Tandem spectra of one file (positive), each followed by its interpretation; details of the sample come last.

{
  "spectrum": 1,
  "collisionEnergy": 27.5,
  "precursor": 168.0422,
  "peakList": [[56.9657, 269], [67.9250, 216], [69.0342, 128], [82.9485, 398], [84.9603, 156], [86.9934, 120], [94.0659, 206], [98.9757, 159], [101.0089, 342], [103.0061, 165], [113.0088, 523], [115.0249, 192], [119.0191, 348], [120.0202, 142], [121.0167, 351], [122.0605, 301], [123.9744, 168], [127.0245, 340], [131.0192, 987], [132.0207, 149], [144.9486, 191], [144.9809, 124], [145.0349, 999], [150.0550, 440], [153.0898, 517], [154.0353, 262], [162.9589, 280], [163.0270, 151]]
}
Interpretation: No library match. No confident formula.

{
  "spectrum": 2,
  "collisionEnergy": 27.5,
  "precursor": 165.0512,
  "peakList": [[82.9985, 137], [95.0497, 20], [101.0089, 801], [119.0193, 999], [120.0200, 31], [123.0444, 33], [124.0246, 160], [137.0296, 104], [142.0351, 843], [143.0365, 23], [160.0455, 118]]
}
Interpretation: Reads as magnesium adduct ion (MgC6H9N2O2+). Confidence 0.65.

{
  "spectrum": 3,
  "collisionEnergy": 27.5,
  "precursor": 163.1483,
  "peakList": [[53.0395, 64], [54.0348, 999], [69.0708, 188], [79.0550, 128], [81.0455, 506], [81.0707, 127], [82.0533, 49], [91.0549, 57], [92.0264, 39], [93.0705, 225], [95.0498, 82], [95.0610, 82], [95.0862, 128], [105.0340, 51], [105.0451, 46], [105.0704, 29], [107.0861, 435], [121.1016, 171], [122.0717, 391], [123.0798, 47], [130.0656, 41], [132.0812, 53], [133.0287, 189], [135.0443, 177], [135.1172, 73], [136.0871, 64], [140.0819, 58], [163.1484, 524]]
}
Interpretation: Ion formula probably C12H19+. This spectrum alone may not be enough to confirm it.

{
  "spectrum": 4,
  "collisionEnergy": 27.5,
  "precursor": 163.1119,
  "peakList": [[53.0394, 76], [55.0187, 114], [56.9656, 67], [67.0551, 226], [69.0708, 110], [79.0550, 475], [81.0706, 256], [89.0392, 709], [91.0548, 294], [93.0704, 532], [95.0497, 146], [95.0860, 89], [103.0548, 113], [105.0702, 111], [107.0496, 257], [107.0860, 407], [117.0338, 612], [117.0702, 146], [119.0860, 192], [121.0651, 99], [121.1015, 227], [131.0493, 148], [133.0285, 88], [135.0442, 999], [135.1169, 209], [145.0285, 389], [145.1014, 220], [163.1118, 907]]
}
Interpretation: The ion is C11H15O+. Confidence 1.00.
Assigned peaks: 163.1118 = C11H15O+ precursor; 145.1014 = C11H13+ (loss of H2O); 135.1169 = C10H15+ (loss of CO); 121.1015 = C9H13+ (loss of C2H2O); 121.0651 = C8H9O+ (loss of C3H6); 119.0860 = C9H11+ (loss of C2H4O); 117.0702 = C9H9+ (loss of C2H6O); 107.0860 = C8H11+ (loss of C3H4O); 107.0496 = C7H7O+ (loss of C4H8); 105.0702 = C8H9+ (loss of C3H6O); 103.0548 = C8H7+ (loss of C3H8O); 95.0860 = C7H11+ (loss of C4H4O); 95.0497 = C6H7O+ (loss of C5H8); 93.0704 = C7H9+ (loss of C4H6O); 91.0548 = C7H7+ (loss of C4H8O); 89.0392 = C7H5+ (loss of C4H10O); 81.0706 = C6H9+ (loss of C5H6O); 79.0550 = C6H7+ (loss of C5H8O); 69.0708 = C5H9+ (loss of C6H6O); 67.0551 = C5H7+ (loss of C6H8O); 55.0187 = C3H3O+ (loss of C8H12); 53.0394 = C4H5+ (loss of C7H10O)

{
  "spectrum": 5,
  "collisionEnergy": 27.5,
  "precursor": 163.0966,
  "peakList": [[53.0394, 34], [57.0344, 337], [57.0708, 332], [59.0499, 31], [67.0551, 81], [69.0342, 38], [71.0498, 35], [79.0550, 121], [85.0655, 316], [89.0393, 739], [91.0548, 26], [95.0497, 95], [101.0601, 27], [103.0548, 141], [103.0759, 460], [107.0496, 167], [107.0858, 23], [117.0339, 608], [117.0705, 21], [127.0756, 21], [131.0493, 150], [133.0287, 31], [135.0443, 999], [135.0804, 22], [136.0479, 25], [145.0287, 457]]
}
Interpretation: Ion C7H15O4+, likely [M+H]+ of C7H14O4; structure open.

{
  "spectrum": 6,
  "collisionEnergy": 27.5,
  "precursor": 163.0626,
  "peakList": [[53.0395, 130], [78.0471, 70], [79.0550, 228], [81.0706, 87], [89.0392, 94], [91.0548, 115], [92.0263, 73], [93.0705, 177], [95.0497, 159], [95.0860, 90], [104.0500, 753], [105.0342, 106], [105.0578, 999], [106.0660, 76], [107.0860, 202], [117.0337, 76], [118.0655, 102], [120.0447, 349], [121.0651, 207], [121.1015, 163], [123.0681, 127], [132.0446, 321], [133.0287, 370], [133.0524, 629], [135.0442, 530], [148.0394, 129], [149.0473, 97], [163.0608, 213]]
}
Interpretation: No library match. No confident formula. Neutral losses: CH2O to 133.0524. Low-mass fragments fit 121.0651 C8H9O+, 118.0655 C8H8N+, 104.0500 C7H6N+, 95.0497 C6H7O+, 93.0705 C7H9+, 91.0548 C7H7+, 89.0392 C7H5+, 81.0706 C6H9+.

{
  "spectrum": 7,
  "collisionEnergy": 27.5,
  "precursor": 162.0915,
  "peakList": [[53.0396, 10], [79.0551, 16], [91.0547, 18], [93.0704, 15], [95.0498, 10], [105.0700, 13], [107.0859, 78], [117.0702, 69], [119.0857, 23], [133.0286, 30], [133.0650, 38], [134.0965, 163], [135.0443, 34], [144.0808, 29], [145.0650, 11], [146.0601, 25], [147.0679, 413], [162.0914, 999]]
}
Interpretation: Ion C10H12NO+, likely [M+H]+ of C10H11NO; structure open. Confidence 0.74.
Assigned peaks: 162.0914 = C10H12NO+ precursor; 147.0679 = C9H9NO+•; 146.0601 = C9H8NO+ (loss of CH4); 144.0808 = C10H10N+ (loss of H2O); 134.0965 = C9H12N+ (loss of CO); 133.0650 = C9H9O+ (loss of CH3N); 119.0857 = C9H11+ (loss of HNCO); 117.0702 = C9H9+ (loss of CH3NO); 107.0859 = C8H11+ (loss of C2HNO); 91.0547 = C7H7+ (loss of C3H5NO)

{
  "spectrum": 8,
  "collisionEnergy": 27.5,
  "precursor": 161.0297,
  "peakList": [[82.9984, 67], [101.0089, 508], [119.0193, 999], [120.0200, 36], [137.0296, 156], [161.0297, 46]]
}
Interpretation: Reads as magnesium adduct ion (MgC4H9O5+). Confidence 0.83.

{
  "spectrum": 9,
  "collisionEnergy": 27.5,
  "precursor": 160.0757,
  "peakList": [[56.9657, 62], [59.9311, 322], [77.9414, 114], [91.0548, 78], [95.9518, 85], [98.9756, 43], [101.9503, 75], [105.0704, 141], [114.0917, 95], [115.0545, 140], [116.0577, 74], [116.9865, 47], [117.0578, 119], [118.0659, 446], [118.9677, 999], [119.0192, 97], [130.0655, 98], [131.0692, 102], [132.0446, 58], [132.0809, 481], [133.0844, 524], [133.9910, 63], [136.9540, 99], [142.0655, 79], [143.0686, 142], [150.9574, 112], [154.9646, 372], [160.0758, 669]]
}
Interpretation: Ion C10H10NO+, likely [M+H]+ of C10H9NO; structure open. Much of the strong signal is not assigned to this ion.

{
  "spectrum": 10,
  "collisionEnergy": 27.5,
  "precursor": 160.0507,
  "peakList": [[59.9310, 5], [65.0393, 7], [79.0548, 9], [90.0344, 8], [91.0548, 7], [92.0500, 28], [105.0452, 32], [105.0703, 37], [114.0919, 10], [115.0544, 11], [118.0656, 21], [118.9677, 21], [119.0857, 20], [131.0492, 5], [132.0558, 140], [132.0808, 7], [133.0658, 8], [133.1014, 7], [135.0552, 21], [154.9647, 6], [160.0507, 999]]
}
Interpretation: Ion C8H6N3O+, likely [M+H]+ of C8H5N3O; structure open. Confidence 0.75.
Assigned peaks: 160.0507 = C8H6N3O+ precursor; 132.0558 = C7H6N3+ (loss of CO); 105.0452 = C6H5N2+ (loss of C2HNO); 92.0500 = C6H6N+ (loss of C2N2O); 90.0344 = C6H4N+ (loss of C2H2N2O); 65.0393 = C5H5+ (loss of C3HN3O)
Chance of each structure for C8H5N3O [M+H]+: 2-isocyanato-1H-benzimidazole, O=C=Nc1nc2ccccc2[nH]1: 9%; N=C1N=c2ccccc2=NC1=O (in silico): 3%; other: 88%

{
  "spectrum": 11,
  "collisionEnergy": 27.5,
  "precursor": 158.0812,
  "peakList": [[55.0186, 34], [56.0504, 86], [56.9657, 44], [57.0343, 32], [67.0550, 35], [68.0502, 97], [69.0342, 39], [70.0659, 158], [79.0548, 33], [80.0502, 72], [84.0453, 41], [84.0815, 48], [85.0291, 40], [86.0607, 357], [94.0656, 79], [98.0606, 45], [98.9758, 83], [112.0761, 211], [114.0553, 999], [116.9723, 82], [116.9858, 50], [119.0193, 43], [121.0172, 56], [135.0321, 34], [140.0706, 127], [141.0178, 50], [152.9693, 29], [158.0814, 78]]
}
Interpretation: Ion C7H12NO3+, likely [M+H]+ of C7H11NO3; structure open. Confidence 0.80.
Assigned peaks: 158.0814 = C7H12NO3+ precursor; 140.0706 = C7H10NO2+ (loss of H2O); 114.0553 = C5H8NO2+ (loss of C2H4O); 112.0761 = C6H10NO+ (loss of CH2O2); 98.0606 = C5H8NO+ (loss of C2H4O2); 94.0656 = C6H8N+ (loss of CH2O2 + H2O); 86.0607 = C4H8NO+ (loss of C3H4O2); 85.0291 = C4H5O2+ (loss of C3H7NO); 84.0815 = C5H10N+ (loss of C2H2O3); 84.0453 = C4H6NO+ (loss of C3H6O2); 80.0502 = C5H6N+ (loss of C2H6O3); 70.0659 = C4H8N+ (loss of C3H4O3); 68.0502 = C4H6N+ (loss of C3H6O3); 56.0504 = C3H6N+ (loss of C4H6O3)

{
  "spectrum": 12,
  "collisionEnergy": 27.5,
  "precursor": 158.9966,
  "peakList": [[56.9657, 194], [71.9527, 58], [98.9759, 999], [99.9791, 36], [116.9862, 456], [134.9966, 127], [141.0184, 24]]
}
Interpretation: Likely inorganic or metal-containing ion. Confidence 0.80.

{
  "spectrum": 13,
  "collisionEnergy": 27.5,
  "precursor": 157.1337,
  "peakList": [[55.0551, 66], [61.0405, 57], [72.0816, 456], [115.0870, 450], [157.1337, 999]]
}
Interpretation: Ion C8H17N2O+, likely [M+H]+ of C8H16N2O; structure open. Confidence 0.86.
Assigned peaks: 157.1337 = C8H17N2O+ precursor; 115.0870 = C5H11N2O+ (loss of C3H6); 72.0816 = C4H10N+ (loss of C4H7NO); 55.0551 = C4H7+ (loss of C4H10N2O)

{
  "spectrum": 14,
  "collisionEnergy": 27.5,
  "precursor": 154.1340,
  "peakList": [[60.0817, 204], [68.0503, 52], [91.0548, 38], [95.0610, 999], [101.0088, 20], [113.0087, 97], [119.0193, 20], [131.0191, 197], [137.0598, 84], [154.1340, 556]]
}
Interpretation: Ion formula probably C8H16N3+. This spectrum alone may not be enough to confirm it. Confidence 0.84.
Assigned peaks: 154.1340 = C8H16N3+ precursor; 95.0610 = C5H7N2+ (loss of C3H9N); 68.0503 = C4H6N+ (loss of C4H10N2); 60.0817 = C3H10N+ (loss of C5H6N2)
Chance of each structure for C8H16N3 [M]+: 2-(1H-imidazol-5-yl)ethyl-trimethylazanium, C[N+](C)(C)CCc1cnc[nH]1: 44%; other: 56%

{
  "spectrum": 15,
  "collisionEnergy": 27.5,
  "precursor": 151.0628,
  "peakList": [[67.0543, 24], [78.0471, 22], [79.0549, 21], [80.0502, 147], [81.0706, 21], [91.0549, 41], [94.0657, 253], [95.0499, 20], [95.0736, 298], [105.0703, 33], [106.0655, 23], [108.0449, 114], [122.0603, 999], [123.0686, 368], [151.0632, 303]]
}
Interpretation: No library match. No confident formula. Neutral losses: CO to 123.0686. Low-mass fragments fit 122.0603 C7H8NO+, 108.0449 C6H6NO+, 94.0657 C6H8N+.

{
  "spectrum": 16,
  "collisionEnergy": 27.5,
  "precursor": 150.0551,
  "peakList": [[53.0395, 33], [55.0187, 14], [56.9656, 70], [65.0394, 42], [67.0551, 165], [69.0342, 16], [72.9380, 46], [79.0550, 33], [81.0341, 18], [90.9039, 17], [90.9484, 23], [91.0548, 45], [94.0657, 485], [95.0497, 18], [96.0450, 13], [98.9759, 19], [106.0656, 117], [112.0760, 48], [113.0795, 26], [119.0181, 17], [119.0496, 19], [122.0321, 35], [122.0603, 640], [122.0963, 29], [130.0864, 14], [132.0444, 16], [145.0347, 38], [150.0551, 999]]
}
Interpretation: Likely Pyridoxal, Cc1ncc(CO)c(C=O)c1O (C8H9NO3, [M+H-H2O]+). Confidence 0.73.
Assigned peaks: 150.0551 = C8H8NO2+ precursor; 122.0603 = C7H8NO+ (loss of CO); 106.0656 = C7H8N+ (loss of CO2); 94.0657 = C6H8N+ (loss of C2O2); 91.0548 = C7H7+ (loss of CHNO2); 79.0550 = C6H7+ (loss of C2HNO2); 67.0551 = C5H7+ (loss of C3HNO2); 65.0394 = C5H5+ (loss of C3H3NO2); 53.0395 = C4H5+ (loss of C4H3NO2)
Chance of each structure for C8H9NO3 [M+H-H2O]+: Pyridoxal, Cc1ncc(CO)c(C=O)c1O: 73%; other: 27%

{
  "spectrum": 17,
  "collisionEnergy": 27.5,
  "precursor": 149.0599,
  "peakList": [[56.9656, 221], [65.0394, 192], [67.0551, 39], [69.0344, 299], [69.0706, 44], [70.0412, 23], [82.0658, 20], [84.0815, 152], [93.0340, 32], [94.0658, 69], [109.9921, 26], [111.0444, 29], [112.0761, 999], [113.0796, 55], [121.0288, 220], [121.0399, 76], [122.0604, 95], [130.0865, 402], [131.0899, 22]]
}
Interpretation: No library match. No confident formula. Neutral losses: C2H4 to 121.0288. Low-mass fragments fit 84.0815 C5H10N+. Often a marker: 84.0815 (lysine or pipecolate immonium); isomers are possible.

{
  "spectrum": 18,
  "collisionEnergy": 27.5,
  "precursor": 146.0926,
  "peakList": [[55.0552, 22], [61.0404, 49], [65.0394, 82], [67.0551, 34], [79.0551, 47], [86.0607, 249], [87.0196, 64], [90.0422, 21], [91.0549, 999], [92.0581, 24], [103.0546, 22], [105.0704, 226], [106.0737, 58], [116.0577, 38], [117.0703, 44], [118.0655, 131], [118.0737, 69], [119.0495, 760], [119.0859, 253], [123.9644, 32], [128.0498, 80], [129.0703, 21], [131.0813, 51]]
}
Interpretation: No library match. No confident formula. Low-mass fragments fit 86.0607 C4H8NO+.

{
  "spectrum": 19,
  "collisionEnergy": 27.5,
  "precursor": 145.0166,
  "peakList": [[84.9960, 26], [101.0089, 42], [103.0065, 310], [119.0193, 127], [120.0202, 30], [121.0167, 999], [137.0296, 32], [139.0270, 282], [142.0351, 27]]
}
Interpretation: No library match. Formula candidates: C5H6ClN2O+ (43% of fragment height). Neutral losses: C2H2O to 103.0065.

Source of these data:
Study organism: Adiantum capillus-veneris
Instrument: Q Exactive
Project: Reference metabolome of Adiantum capillus-veneris, several tissues, redundant spectra removed
